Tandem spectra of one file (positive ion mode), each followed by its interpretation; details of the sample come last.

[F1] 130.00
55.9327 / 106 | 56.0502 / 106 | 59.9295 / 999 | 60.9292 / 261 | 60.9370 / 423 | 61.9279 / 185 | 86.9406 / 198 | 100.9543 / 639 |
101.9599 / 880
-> Likely inorganic or metal-containing ion. Retention 17.2 min.

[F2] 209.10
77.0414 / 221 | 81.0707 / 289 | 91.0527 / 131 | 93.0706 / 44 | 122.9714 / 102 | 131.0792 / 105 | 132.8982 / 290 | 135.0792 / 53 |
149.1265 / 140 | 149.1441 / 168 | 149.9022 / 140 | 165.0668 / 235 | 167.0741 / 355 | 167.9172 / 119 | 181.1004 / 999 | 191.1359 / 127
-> Likely inorganic or metal-containing ion. This scan alone may not settle the call. Retention 17.2 min.

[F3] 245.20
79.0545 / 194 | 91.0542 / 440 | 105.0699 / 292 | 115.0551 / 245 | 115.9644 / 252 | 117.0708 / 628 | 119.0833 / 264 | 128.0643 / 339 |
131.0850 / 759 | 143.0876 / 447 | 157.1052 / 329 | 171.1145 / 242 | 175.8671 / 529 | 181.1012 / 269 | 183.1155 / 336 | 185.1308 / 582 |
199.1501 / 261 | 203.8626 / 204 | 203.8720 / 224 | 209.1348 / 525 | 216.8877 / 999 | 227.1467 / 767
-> Likely inorganic or metal-containing ion. This scan alone may not settle the call. Retention 17.2 min.

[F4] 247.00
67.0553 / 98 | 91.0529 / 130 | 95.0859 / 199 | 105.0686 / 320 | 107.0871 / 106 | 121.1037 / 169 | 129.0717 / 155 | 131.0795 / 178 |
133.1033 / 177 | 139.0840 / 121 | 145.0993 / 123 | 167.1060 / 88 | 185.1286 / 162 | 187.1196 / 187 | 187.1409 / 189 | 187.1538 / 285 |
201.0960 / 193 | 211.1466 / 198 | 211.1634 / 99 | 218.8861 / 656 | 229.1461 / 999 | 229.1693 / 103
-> Likely inorganic or metal-containing ion. This scan alone may not settle the call. Retention 17.2 min.

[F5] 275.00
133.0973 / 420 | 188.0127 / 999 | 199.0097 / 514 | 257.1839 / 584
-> Likely inorganic or metal-containing ion. This scan alone may not settle the call. Retention 17.2 min.

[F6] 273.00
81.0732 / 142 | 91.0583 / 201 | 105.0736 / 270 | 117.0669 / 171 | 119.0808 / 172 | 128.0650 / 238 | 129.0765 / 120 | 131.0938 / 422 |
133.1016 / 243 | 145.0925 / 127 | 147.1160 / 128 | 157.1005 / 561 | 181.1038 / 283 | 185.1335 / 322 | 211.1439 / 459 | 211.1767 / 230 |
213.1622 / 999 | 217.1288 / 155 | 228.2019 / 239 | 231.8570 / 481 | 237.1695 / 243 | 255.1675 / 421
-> Likely inorganic or metal-containing ion. This scan alone may not settle the call. Retention 17.2 min.

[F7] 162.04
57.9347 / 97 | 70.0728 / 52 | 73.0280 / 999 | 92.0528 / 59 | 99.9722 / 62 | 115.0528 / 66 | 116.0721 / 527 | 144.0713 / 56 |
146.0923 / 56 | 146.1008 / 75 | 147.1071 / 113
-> By mass alone: 73.0280 C3H5O2+. Retention 17.2 min.

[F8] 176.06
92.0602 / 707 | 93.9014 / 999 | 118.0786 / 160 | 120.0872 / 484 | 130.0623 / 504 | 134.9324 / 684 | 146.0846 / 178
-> Likely inorganic or metal-containing ion. This scan alone may not settle the call. Retention 17.2 min.

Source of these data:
Organism: Mus musculus
MS platform: ABI Sciex 5600 TripleTOF
Material: serum
Genotype: Ahr heterozygous (Ahr+/-)
Treatment: none (chow diet)
This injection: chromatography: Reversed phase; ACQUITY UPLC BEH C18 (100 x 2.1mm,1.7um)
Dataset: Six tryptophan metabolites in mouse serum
